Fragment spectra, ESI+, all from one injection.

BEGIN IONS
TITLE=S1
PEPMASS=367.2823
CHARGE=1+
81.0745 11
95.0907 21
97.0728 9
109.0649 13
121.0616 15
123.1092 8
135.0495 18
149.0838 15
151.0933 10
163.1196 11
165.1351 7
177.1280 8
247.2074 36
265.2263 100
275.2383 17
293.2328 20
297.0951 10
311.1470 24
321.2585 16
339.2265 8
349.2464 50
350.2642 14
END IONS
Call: Small ions: 109.0649 C7H9O+. It comes off at 18.7 min.

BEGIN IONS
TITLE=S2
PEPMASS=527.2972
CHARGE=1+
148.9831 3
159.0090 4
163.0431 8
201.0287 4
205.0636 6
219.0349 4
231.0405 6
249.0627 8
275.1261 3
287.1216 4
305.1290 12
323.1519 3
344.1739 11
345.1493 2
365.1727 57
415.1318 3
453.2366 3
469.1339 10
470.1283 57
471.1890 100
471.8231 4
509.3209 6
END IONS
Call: Tentative composition C31H43O7+. A better scan would help confirm this. Much of the strong signal is not assigned to this ion. It comes off at 19.4 min.

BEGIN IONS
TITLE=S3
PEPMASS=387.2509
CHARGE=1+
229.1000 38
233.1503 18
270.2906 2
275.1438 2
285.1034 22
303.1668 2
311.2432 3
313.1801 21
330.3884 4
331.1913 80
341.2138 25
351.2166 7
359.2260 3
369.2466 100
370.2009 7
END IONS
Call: Tentative composition C24H35O4+. A better scan would help confirm this. Much of the strong signal is not assigned to this ion. It comes off at 18.9 min.

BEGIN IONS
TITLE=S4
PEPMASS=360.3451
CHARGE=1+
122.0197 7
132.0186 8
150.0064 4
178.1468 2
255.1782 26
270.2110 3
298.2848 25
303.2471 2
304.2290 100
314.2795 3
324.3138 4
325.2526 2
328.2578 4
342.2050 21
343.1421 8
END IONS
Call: Tentative composition C21H46NO3+. Much of the strong signal is not assigned to this ion. It comes off at 18.7 min.

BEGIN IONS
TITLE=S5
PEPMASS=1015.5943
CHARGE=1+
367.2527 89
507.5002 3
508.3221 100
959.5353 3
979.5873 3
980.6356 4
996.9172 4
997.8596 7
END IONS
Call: A weak lead: PE 19:1, C24H46NO8P, [2M+H]+. Another ion of the same compound would help confirm this. Estimated probability 0.61. It comes off at 18.9 min.

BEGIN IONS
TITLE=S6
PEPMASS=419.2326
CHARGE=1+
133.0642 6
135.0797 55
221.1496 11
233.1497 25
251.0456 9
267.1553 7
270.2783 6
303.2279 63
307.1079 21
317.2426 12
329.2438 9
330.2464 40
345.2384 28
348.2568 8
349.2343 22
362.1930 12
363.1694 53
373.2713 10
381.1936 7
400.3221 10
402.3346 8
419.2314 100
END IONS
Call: Ion C24H36O4P+, likely [M+H]+ of C24H35O4P; structure open. It comes off at 19.2 min.

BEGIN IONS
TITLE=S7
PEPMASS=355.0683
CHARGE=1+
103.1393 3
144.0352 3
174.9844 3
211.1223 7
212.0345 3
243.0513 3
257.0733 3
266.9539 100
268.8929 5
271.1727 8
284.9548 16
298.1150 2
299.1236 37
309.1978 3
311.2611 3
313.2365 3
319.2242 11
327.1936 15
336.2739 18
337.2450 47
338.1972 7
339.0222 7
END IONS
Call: Reads as siloxane background ion. A better scan would help confirm this. Estimated probability 0.93. It comes off at 18.2 min.

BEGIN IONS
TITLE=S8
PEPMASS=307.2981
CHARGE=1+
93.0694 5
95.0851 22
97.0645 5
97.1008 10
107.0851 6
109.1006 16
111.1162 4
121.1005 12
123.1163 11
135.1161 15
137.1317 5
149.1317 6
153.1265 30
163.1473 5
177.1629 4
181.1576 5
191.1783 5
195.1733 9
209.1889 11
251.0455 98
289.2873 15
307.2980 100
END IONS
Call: Ion formula C21H39O+; adduct and structure open. Estimated probability 1.00. It comes off at 18.8 min.
Peak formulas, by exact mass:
  93.0694 C7H9+
  95.0851 C7H11+
  97.0645 C6H9O+
  97.1008 C7H13+
  107.0851 C8H11+
  109.1006 C8H13+
  121.1005 C9H13+
  123.1163 C9H15+
  135.1161 C10H15+
  137.1317 C10H17+
  149.1317 C11H17+
  153.1265 C10H17O+
  163.1473 C12H19+
  177.1629 C13H21+
  181.1576 C12H21O+
  191.1783 C14H23+
  195.1733 C13H23O+
  209.1889 C14H25O+ (loss of C7H14)
  289.2873 C21H37+ (loss of H2O)
  307.2980 precursor

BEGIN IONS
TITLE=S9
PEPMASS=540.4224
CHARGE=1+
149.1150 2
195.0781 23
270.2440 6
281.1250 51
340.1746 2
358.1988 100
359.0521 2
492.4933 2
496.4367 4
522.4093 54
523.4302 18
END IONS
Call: Tentative composition C31H58NO6+. A better scan would help confirm this. It comes off at 19.3 min.

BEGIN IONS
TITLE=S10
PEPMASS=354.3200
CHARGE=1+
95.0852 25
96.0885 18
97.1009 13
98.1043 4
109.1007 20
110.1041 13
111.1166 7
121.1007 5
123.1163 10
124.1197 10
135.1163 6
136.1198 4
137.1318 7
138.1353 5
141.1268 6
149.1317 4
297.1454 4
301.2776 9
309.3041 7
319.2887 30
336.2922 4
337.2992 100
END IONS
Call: Small ions: 141.1268 C9H17O+, 137.1318 C10H17+, 135.1163 C10H15+, 123.1163 C9H15+, 111.1166 C8H15+, 109.1007 C8H13+, 97.1009 C7H13+, 95.0852 C7H11+. It comes off at 18.8 min.

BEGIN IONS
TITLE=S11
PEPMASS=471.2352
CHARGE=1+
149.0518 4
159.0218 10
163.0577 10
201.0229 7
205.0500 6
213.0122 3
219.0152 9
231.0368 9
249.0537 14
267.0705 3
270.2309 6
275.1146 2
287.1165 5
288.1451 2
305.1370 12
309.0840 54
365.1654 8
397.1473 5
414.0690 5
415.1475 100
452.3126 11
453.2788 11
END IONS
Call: Ion formula C27H35O7+; adduct and structure open. A better scan would help confirm this. Much of the strong signal is not assigned to this ion. It comes off at 19.5 min.

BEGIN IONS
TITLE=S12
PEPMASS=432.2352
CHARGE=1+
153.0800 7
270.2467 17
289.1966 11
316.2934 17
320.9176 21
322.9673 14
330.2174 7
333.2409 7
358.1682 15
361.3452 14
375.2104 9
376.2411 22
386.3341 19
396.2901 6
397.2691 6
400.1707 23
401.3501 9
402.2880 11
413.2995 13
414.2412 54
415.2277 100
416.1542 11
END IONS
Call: Tentative composition C24H34NO6+. A better scan would help confirm this. Much of the strong signal is not assigned to this ion. It comes off at 19.3 min.

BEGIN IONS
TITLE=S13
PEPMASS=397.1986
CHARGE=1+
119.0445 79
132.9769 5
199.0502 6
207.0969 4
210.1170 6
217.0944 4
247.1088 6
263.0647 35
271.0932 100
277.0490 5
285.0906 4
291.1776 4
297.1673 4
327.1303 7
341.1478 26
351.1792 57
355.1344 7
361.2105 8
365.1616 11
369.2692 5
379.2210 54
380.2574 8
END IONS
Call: Ion formula C24H29O5+; adduct and structure open. A better scan would help confirm this. Much of the strong signal is not assigned to this ion. It comes off at 18.4 min.

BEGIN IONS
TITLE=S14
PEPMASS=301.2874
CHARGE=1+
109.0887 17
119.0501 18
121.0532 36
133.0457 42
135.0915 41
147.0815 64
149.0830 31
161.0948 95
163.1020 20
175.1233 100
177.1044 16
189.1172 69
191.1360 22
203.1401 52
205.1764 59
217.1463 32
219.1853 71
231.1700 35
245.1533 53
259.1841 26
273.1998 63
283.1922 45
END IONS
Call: Ion formula C22H37+; adduct and structure open. A better scan would help confirm this. Much of the strong signal is not assigned to this ion. It comes off at 18.4 min.

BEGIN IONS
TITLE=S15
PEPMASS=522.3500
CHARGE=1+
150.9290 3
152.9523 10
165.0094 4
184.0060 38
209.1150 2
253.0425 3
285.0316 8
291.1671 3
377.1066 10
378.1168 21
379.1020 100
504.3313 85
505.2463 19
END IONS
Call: Tentative composition C26H53NO7P+. A better scan would help confirm this. Much of the strong signal is not assigned to this ion. It comes off at 18.5 min.

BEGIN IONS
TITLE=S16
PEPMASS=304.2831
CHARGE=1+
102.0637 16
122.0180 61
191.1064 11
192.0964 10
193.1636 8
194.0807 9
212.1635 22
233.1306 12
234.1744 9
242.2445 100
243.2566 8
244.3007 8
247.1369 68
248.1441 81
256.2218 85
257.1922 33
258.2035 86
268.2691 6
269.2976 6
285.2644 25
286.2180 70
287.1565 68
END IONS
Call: Ion formula C17H38NO3+; adduct and structure open. A better scan would help confirm this. Much of the strong signal is not assigned to this ion. It comes off at 19.3 min.

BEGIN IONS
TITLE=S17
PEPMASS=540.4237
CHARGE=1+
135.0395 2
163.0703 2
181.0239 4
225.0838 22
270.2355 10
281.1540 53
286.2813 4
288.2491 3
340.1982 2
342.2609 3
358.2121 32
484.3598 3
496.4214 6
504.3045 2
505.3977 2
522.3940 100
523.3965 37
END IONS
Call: Tentative composition C31H58NO6+. A better scan would help confirm this. It comes off at 18.3 min.

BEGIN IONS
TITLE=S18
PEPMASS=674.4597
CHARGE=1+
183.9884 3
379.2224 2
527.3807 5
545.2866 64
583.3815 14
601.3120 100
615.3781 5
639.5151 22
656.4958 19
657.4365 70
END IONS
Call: Tentative composition C39H64NO8+. A better scan would help confirm this. Much of the strong signal is not assigned to this ion. It comes off at 19.3 min.

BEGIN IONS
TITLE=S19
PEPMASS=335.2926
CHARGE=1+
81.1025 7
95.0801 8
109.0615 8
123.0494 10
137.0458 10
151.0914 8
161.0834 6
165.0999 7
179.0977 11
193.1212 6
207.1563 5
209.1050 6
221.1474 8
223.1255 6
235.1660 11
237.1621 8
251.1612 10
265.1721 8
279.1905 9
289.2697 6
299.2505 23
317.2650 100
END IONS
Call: Ion formula C22H39O2+; adduct and structure open. A better scan would help confirm this. Much of the strong signal is not assigned to this ion. It comes off at 18.8 min.

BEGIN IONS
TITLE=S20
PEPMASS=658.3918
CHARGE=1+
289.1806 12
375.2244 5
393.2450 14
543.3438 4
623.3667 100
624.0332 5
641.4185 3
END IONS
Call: Ion formula C37H56NO9+; adduct and structure open. A better scan would help confirm this. Much of the strong signal is not assigned to this ion. It comes off at 18.6 min.

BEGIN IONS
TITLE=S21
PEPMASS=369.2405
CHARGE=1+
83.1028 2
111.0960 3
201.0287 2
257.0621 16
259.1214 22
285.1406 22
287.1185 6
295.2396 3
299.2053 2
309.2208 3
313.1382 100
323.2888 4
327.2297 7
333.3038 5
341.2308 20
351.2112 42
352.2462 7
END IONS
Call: Ion formula C24H33O3+; adduct and structure open. A better scan would help confirm this. Much of the strong signal is not assigned to this ion. It comes off at 19.0 min.

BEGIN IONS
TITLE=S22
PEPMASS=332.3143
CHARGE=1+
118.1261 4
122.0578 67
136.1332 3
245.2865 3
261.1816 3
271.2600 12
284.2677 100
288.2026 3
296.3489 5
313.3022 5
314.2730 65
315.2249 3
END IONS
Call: Tentative composition C19H42NO3+. A better scan would help confirm this. It comes off at 18.5 min.

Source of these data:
Sample origin: Homo sapiens
Mass spectrometer: LTQ Orbitrap Velos
Preparation in this study: Lipids extracted from infected cells; LC-MS on LTQ Orbitrap Velos in positive ionization mode.
Sample metadata: time: 12 h post-infection; strain: 2B4; method: lipidomics, positive ionization, LTQ Orbitrap Velos; dose: MOI 5; material: cells; treatment: icSARS-CoV infection
Dataset: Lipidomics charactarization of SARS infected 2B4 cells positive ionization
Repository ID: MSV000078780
